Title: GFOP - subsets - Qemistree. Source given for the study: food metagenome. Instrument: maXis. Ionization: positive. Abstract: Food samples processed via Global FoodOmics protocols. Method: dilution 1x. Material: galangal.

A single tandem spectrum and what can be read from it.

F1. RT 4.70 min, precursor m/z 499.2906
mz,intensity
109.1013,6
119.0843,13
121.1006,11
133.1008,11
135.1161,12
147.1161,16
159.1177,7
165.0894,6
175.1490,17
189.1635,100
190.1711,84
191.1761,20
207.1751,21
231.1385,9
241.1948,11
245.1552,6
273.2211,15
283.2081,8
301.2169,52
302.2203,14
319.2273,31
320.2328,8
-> Low-mass fragments fit 147.1161 C11H15+, 135.1161 C10H15+, 133.1008 C10H13+, 121.1006 C9H13+, 109.1013 C8H13+. Formula: undetermined. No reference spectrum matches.
